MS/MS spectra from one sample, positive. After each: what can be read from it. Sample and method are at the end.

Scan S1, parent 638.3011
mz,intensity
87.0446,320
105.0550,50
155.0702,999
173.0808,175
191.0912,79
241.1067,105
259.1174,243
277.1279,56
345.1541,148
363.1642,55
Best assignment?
[M+NH4]+ of C28H44O15, probably CC(O)CC(=O)OC(C)CC(=O)OC(C)CC(=O)OC(C)CC(=O)OC(C)CC(=O)OC(C)CC(=O)OC(C)CC(=O)O. Class: Carboxylic acids and derivatives. Confidence 0.75. Eluted at 8.5 min.
Structure candidates for C28H44O15 [M+NH4]+, most likely first: CC(O)CC(=O)OC(C)CC(=O)OC(C)CC(=O)OC(C)CC(=O)OC(C)CC(=O)OC(C)CC(=O)OC(C)CC(=O)O 0.75 | not listed 0.25
Peaks: 345.1541 C16H25O8+ | 277.1279 C12H21O7+ | 259.1174 C12H19O6+ | 241.1067 C12H17O5+ | 191.0912 C8H15O5+ | 173.0808 C8H13O4+ | 155.0702 C8H11O3+ | 105.0550 C4H9O3+ | 87.0446 C4H7O2+

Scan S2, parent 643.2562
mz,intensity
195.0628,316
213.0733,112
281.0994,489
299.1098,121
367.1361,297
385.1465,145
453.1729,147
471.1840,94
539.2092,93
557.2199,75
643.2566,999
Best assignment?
[M+Na]+ of C28H44O15, probably CC(O)CC(=O)OC(C)CC(=O)OC(C)CC(=O)OC(C)CC(=O)OC(C)CC(=O)OC(C)CC(=O)OC(C)CC(=O)O. Class: Carboxylic acids and derivatives. Confidence 0.80. Eluted at 8.5 min.
Structure candidates for C28H44O15 [M+Na]+, most likely first: CC(O)CC(=O)OC(C)CC(=O)OC(C)CC(=O)OC(C)CC(=O)OC(C)CC(=O)OC(C)CC(=O)OC(C)CC(=O)O 0.80 | not listed 0.20
Peaks: 643.2566 C28H44NaO15+ (precursor) | 557.2199 C24H38NaO13+ loss of C4H6O2 | 471.1840 C20H32NaO11+ | 453.1729 C20H30NaO10+ | 385.1465 C16H26NaO9+ | 367.1361 C16H24NaO8+ | 299.1098 C12H20NaO7+ | 281.0994 C12H18NaO6+ | 213.0733 C8H14NaO5+ | 195.0628 C8H12NaO4+

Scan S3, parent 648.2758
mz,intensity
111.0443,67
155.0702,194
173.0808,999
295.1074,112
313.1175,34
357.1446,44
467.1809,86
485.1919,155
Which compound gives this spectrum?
Tentative composition C31H42N3O12+. Confidence 0.51. Eluted at 8.5 min.
Peaks: 485.1919 C25H29N2O8+ | 467.1809 C25H27N2O7+ | 357.1446 C19H21N2O5+ | 295.1074 C17H15N2O3+ | 173.0808 C8H13O4+ | 155.0702 C8H11O3+ | 111.0443 C6H7O2+

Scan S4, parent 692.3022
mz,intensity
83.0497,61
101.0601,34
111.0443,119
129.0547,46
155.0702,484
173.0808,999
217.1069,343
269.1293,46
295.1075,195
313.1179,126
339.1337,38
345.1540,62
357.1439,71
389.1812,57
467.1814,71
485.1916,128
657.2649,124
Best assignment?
Small ions: 155.0702 C8H11O3+, 111.0443 C6H7O2+, 83.0497 C5H7O+. Eluted at 8.5 min.

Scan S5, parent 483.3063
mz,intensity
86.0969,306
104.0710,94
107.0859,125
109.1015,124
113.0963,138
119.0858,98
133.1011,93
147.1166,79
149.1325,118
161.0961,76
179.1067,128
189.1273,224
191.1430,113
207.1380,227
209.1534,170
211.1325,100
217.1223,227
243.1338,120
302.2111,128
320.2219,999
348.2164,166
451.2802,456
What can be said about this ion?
Tentative formulas, best first: C25H43N2O7+ (score 0.47, explains 87%). Mass differences fit CH4O to 451.2802. Small ions: 161.0961 C11H13O+, 149.1325 C11H17+, 147.1166 C11H15+, 133.1011 C10H13+, 119.0858 C9H11+, 113.0963 C7H13O+, 109.1015 C8H13+, 107.0859 C8H11+, 104.0710 C4H10NO2+, 86.0969 C5H12N+. Possible markers: 86.0969 (leucine or isoleucine immonium). Eluted at 8.5 min.

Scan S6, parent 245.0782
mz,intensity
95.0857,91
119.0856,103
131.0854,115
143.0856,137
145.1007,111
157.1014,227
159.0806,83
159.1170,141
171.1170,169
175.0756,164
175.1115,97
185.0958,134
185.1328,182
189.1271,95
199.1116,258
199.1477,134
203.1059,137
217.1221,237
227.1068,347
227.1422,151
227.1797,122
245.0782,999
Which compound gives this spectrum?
Tentative composition C12H14NaO4+. Eluted at 8.6 min.

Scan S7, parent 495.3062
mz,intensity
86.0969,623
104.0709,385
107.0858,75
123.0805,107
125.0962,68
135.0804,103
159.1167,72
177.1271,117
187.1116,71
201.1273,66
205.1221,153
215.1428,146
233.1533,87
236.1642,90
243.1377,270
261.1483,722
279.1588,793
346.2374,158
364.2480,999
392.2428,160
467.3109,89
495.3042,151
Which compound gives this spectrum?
Tentative formulas, best first: C26H43N2O7+ (score 0.68, explains 90%). Assuming C26H43N2O7+: assigned ions: 392.2428 C22H34NO5+, 364.2480 C21H34NO4+, 346.2374 C21H32NO3+, 279.1588 C16H23O4+, 261.1483 C16H21O3+, 243.1377 C16H19O2+, 236.1642 C14H22NO2+, 233.1533 C15H21O2+, 215.1428 C15H19O+, 205.1221 C13H17O2+, 201.1273 C14H17O+, 187.1116 C13H15O+, 177.1271 C12H17O+, 159.1167 C12H15+, 135.0804 C9H11O+, 125.0962 C8H13O+, 123.0805 C8H11O+, 107.0858 C8H11+, 104.0709 C4H10NO2+, 86.0969 C5H12N+. Eluted at 8.6 min.

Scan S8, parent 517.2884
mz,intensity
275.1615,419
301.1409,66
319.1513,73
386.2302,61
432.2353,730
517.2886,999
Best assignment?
Tentative formulas, best first: C26H42N2NaO7+ (score 0.19, explains 89%). Eluted at 8.6 min.

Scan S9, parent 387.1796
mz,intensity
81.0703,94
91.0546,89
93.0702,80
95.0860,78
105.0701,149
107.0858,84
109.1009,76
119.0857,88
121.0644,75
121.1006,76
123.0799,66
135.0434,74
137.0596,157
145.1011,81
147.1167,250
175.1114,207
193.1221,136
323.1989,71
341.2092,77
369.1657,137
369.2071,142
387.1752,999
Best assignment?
Small ions: 147.1167 C11H15+, 145.1011 C11H13+, 119.0857 C9H11+, 109.1009 C8H13+, 107.0858 C8H11+, 105.0701 C8H9+, 95.0860 C7H11+, 93.0702 C7H9+, 91.0546 C7H7+, 81.0703 C6H9+. Possible markers: 91.0546 (benzyl or tropylium). Eluted at 8.6 min.

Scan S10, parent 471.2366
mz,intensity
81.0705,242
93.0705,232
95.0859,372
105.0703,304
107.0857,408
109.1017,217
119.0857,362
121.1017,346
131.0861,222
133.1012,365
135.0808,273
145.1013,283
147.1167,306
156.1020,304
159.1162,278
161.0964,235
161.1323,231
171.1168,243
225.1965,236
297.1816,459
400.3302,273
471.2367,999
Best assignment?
Tentative composition C27H35O7+. Confidence 0.82. Eluted at 8.7 min.
Peaks: 471.2367 C27H35O7+ (precursor) | 171.1168 C13H15+ | 161.1323 C12H17+ | 161.0964 C11H13O+ | 159.1162 C12H15+ | 147.1167 C11H15+ | 145.1013 C11H13+ | 135.0808 C9H11O+ | 133.1012 C10H13+ | 131.0861 C10H11+ | 121.1017 C9H13+ | 119.0857 C9H11+ | 109.1017 C8H13+ | 107.0857 C8H11+ | 105.0703 C8H9+ | 95.0859 C7H11+ | 93.0705 C7H9+ | 81.0705 C6H9+

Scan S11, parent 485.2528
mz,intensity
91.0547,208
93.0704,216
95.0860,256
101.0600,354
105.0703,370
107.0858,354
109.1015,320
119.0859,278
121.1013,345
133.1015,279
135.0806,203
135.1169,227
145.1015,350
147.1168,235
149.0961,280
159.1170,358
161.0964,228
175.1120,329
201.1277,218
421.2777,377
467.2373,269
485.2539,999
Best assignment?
Ion C28H37O7+, likely [M+H]+ of C28H36O7; structure open. Confidence 0.81. Eluted at 8.7 min.
Structure candidates for C28H36O7 [M+H]+, most likely first: Gedunol, CC(=O)OC1CC2C(C)(C)C(O)C=CC2(C)C2CCC3(C)C(c4ccoc4)OC(=O)C4OC43C12C 0.15 | not listed 0.85
Peaks: 485.2539 C28H37O7+ (precursor) | 201.1277 C14H17O+ | 175.1120 C12H15O+ | 161.0964 C11H13O+ | 159.1170 C12H15+ | 149.0961 C10H13O+ | 147.1168 C11H15+ | 145.1015 C11H13+ | 135.1169 C10H15+ | 135.0806 C9H11O+ | 133.1015 C10H13+ | 121.1013 C9H13+ | 119.0859 C9H11+ | 109.1015 C8H13+ | 107.0858 C8H11+ | 105.0703 C8H9+ | 101.0600 C5H9O2+ | 95.0860 C7H11+ | 93.0704 C7H9+ | 91.0547 C7H7+

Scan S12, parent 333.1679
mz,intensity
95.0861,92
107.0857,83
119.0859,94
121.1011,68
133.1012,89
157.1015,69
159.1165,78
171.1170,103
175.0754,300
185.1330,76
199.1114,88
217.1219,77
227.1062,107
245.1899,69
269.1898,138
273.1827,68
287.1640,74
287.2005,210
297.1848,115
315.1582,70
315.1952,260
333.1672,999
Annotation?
Tentative composition C17H26NaO5+. A better scan would help confirm this. Confidence 0.86. Eluted at 8.7 min.
Peaks: 333.1672 C17H26NaO5+ (precursor) | 315.1582 C17H24NaO4+ loss of H2O | 227.1062 C15H15O2+ | 217.1219 C14H17O2+ | 199.1114 C14H15O+ | 185.1330 C14H17+ | 175.0754 C11H11O2+ | 171.1170 C13H15+ | 159.1165 C12H15+ | 157.1015 C12H13+ | 133.1012 C10H13+ | 121.1011 C9H13+ | 119.0859 C9H11+ | 107.0857 C8H11+ | 95.0861 C7H11+

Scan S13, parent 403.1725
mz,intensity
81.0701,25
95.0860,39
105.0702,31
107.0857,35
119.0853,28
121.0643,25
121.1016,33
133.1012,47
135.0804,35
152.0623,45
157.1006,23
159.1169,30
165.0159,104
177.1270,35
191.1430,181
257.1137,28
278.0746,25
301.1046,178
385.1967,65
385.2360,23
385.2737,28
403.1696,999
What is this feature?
Small ions: 159.1169 C12H15+, 135.0804 C9H11O+, 133.1012 C10H13+, 121.1016 C9H13+, 119.0853 C9H11+, 107.0857 C8H11+, 105.0702 C8H9+, 95.0860 C7H11+, 81.0701 C6H9+. Eluted at 8.7 min.

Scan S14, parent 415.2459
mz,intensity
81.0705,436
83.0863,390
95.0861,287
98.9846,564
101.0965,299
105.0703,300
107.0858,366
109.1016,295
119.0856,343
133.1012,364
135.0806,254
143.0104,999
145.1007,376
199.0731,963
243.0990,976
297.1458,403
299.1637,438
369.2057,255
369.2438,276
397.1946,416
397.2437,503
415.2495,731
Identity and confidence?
[M+H]+ of C18H39O8P; probably bis(2-butoxyethyl) 2-(3-hydroxybutoxy)ethyl phosphate, CCCCOCCOP(=O)(OCCOCCCC)OCCOCCC(C)O or a near isomer. Confidence 0.77. Eluted at 8.8 min.
Peaks: 415.2495 C18H40O8P+ (precursor) | 297.1458 C12H26O6P+ | 243.0990 C8H20O6P+ | 199.0731 C6H16O5P+ | 145.1007 C11H13+ | 143.0104 C2H8O5P+ | 135.0806 C9H11O+ | 133.1012 C10H13+ | 119.0856 C9H11+ | 109.1016 C8H13+ | 107.0858 C8H11+ | 105.0703 C8H9+ | 101.0965 C6H13O+ | 98.9846 H4O4P+ | 95.0861 C7H11+ | 83.0863 C6H11+ | 81.0705 C6H9+

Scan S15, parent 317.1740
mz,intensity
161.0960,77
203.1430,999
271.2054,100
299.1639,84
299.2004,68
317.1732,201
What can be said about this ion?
Ion formula C19H25O4+; adduct and structure open. A better scan would help confirm this. Confidence 0.93. Eluted at 8.8 min.
Peaks: 317.1732 C19H25O4+ (precursor) | 299.1639 C19H23O3+ loss of H2O | 203.1430 C14H19O+ | 161.0960 C11H13O+

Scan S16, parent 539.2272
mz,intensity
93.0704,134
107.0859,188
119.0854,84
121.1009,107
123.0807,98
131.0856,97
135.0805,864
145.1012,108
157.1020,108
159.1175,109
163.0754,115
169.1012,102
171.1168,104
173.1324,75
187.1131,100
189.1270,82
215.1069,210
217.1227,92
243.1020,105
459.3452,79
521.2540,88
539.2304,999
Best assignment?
Tentative formulas, best first: C30H35O9+ (score 0.76, explains 79%). Assuming C30H35O9+: main product ions: 243.1020 C15H15O3+, 217.1227 C14H17O2+, 215.1069 C14H15O2+, 189.1270 C13H17O+, 173.1324 C13H17+, 171.1168 C13H15+, 169.1012 C13H13+, 163.0754 C10H11O2+, 159.1175 C12H15+, 157.1020 C12H13+, 145.1012 C11H13+, 135.0805 C9H11O+, 131.0856 C10H11+, 123.0807 C8H11O+, 121.1009 C9H13+, 119.0854 C9H11+, 107.0859 C8H11+, 93.0704 C7H9+. Eluted at 8.9 min.

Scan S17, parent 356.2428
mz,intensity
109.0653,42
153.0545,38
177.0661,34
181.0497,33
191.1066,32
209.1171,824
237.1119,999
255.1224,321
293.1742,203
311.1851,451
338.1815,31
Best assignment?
Ion C19H34NO5+, likely [M+NH4]+ of C19H30O5; structure open. Confidence 0.87. Eluted at 8.9 min.
Peaks: 311.1851 C17H27O5+ loss of C2H7N | 255.1224 C13H19O5+ | 209.1171 C12H17O3+ | 109.0653 C7H9O+

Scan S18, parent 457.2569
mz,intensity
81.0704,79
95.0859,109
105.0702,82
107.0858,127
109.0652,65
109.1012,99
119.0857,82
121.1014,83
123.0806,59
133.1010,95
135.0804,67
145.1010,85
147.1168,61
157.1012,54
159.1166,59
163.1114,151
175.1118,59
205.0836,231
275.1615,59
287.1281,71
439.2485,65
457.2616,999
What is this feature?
Tentative composition C27H37O6+. A better scan would help confirm this. Confidence 0.64. Eluted at 8.9 min.
Peaks: 457.2616 C27H37O6+ (precursor) | 439.2485 C27H35O5+ loss of H2O | 287.1281 C17H19O4+ | 175.1118 C12H15O+ | 163.1114 C11H15O+ | 159.1166 C12H15+ | 157.1012 C12H13+ | 147.1168 C11H15+ | 145.1010 C11H13+ | 135.0804 C9H11O+ | 133.1010 C10H13+ | 123.0806 C8H11O+ | 121.1014 C9H13+ | 119.0857 C9H11+ | 109.1012 C8H13+ | 109.0652 C7H9O+ | 107.0858 C8H11+ | 105.0702 C8H9+ | 95.0859 C7H11+ | 81.0704 C6H9+

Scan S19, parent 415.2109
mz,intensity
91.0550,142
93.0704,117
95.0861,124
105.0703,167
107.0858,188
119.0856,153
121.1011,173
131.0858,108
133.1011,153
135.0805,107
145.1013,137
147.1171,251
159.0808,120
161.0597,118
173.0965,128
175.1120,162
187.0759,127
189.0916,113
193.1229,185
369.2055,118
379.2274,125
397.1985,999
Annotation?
Mass differences fit CH2O2 to 369.2055. Small ions: 147.1171 C11H15+, 145.1013 C11H13+, 135.0805 C9H11O+, 133.1011 C10H13+, 131.0858 C10H11+, 121.1011 C9H13+, 119.0856 C9H11+, 107.0858 C8H11+, 105.0703 C8H9+, 95.0861 C7H11+, 93.0704 C7H9+. Eluted at 9.0 min.

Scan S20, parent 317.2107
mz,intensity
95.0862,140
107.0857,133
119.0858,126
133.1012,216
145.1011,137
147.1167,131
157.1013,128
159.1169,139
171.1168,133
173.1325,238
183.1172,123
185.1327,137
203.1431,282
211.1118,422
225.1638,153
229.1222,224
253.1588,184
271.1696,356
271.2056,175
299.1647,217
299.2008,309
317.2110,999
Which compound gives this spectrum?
Ion formula C20H29O3+; adduct and structure open. Confidence 1.00. Eluted at 9.0 min.
Peaks: 317.2110 C20H29O3+ (precursor) | 299.2008 C20H27O2+ loss of H2O | 271.2056 C19H27O+ loss of CH2O2 | 271.1696 C18H23O2+ loss of C2H6O | 253.1588 C18H21O+ loss of C2H8O2 | 229.1222 C15H17O2+ loss of C5H12O | 225.1638 C17H21+ loss of C3H8O3 | 203.1431 C14H19O+ | 185.1327 C14H17+ | 183.1172 C14H15+ | 173.1325 C13H17+ | 171.1168 C13H15+ | 159.1169 C12H15+ | 157.1013 C12H13+ | 147.1167 C11H15+ | 145.1011 C11H13+ | 133.1012 C10H13+ | 119.0858 C9H11+ | 107.0857 C8H11+ | 95.0862 C7H11+

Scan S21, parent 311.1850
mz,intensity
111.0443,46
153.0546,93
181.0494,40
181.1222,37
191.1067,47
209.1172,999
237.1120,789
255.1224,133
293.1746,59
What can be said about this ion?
Ion C17H27O5+, likely [M+H]+ of C17H26O5; structure open. Confidence 0.83. Eluted at 9.0 min.
Peaks: 293.1746 C17H25O4+ loss of H2O | 255.1224 C13H19O5+ loss of C4H8 | 237.1120 C13H17O4+ loss of C4H10O | 209.1172 C12H17O3+ | 191.1067 C12H15O2+ | 181.0494 C9H9O4+ | 153.0546 C8H9O3+ | 111.0443 C6H7O2+

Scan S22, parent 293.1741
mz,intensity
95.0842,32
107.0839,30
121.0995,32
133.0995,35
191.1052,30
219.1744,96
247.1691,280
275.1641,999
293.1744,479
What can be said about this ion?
Ion C17H25O4+, likely [M+H]+ of C17H24O4; structure open. A better scan would help confirm this. Confidence 0.78. Eluted at 9.0 min.
Peaks: 293.1744 C17H25O4+ (precursor) | 275.1641 C17H23O3+ loss of H2O | 247.1691 C16H23O2+ loss of CH2O2 | 219.1744 C15H23O+ loss of C2H2O3

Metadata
Source given for the study: environmental samples
MS platform: Q Exactive
Preparation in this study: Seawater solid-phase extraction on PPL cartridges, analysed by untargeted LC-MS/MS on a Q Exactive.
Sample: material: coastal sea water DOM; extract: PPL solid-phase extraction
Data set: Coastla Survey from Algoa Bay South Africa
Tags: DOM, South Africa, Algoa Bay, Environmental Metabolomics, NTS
